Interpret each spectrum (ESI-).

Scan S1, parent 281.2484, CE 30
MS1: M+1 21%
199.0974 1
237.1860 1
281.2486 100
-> Ion formula probably C18H33O2-. This scan alone may not settle the call. Estimated probability 0.88. It comes off at 511 s.
Peak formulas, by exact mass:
  281.2486 = precursor
  237.1860 = C15H25O2- (C3H8 lost)

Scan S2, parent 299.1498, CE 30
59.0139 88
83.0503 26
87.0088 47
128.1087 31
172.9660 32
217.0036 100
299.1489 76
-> Ion formula probably C15H23O6-. This scan alone may not settle the call. The spectrum may be mixed. It comes off at 511 s.

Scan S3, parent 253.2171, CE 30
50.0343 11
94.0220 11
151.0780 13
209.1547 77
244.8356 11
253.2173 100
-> Likely formula C16H30O2 ([M-H]-, ion C16H29O2-). Estimated probability 0.73. The spectrum may be mixed. It comes off at 511 s.
Peak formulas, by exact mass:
  253.2173 = precursor
  209.1547 = C13H21O2- (C3H8 lost)

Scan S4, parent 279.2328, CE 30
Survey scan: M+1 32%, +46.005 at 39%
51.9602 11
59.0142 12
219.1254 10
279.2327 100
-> Ion formula probably C18H31O2-. Possibly formed in the source. It comes off at 511 s.

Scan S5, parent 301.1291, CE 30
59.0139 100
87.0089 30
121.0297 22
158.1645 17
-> Ion formula probably C14H21O7-. Estimated probability 0.68. The spectrum may be mixed. It comes off at 511 s.
Peak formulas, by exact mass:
  121.0297 = C7H5O2-
  87.0089 = C3H3O3-
  59.0139 = C2H3O2-

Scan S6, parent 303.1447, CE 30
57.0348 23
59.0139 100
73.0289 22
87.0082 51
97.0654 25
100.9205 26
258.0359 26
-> Ion formula probably C14H23O7-. Estimated probability 0.81. The spectrum may be mixed. It comes off at 511 s.
Peak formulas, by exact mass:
  97.0654 = C6H9O-
  87.0082 = C3H3O3-
  73.0289 = C3H5O2-
  59.0139 = C2H3O2-
  57.0348 = C3H5O-

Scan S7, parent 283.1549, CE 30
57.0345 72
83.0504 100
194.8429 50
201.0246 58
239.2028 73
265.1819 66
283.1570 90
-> Ion formula C15H23O5-; adduct and structure open. This scan alone may not settle the call. The spectrum may be mixed. It comes off at 511 s.

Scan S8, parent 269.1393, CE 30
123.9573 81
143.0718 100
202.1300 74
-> Ion formula probably C14H21O5-. The spectrum may be mixed. It comes off at 511 s.

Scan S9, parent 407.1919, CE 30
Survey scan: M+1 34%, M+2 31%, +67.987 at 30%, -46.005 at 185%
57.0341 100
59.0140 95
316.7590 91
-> Ion formula probably C18H31O10-. Estimated probability 0.85. It comes off at 511 s.
Peak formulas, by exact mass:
  59.0140 = C2H3O2-
  57.0341 = C3H5O-

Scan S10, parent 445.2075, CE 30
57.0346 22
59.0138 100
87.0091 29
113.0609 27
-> Ion formula probably C21H33O10-. Estimated probability 0.62. The spectrum may be mixed. It comes off at 511 s.
Peak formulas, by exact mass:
  113.0609 = C6H9O2-
  87.0091 = C3H3O3-
  59.0138 = C2H3O2-
  57.0346 = C3H5O-

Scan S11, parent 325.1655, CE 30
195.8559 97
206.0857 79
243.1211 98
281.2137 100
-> Ion formula probably C17H25O6-. This ion alone may not settle the call. The spectrum may be mixed. It comes off at 512 s.

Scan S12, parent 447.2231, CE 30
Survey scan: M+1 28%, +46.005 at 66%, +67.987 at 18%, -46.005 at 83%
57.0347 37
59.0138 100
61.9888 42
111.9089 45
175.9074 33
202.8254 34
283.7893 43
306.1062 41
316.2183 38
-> Ion formula probably C21H35O10-. Some main peaks are unassigned, so the spectrum may be mixed. It comes off at 513 s.

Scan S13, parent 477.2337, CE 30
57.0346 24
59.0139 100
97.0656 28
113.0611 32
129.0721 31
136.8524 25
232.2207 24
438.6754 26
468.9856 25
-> Ion formula probably C22H37O11-. Estimated probability 0.68. The spectrum may be mixed. It comes off at 513 s.
Peak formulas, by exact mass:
  113.0611 = C6H9O2-
  97.0656 = C6H9O-
  59.0139 = C2H3O2-
  57.0346 = C3H5O-

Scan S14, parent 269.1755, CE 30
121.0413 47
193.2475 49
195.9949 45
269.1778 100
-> Ion formula probably C15H25O4-. The spectrum may be mixed. It comes off at 513 s.

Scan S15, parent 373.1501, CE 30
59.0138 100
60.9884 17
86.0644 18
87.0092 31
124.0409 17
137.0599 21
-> Ion formula C17H25O9-; adduct and structure open. This scan alone may not settle the call. Estimated probability 0.90. The spectrum may be mixed. It comes off at 513 s.
Peak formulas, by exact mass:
  137.0599 = C8H9O2-
  87.0092 = C3H3O3-
  59.0138 = C2H3O2-

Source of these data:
Organism or sample type: Caenorhabditis elegans
Instrument: Thermo Orbitrap ID-X Tribrid
Material: whole worms (day 1 adults)
Method: negative mode lipidomics, C18
Time: day 1 adult
Genotype: osm-8(dr170) mutant
Medium: NGM plates with OP50, 51 mM NaCl
Sample: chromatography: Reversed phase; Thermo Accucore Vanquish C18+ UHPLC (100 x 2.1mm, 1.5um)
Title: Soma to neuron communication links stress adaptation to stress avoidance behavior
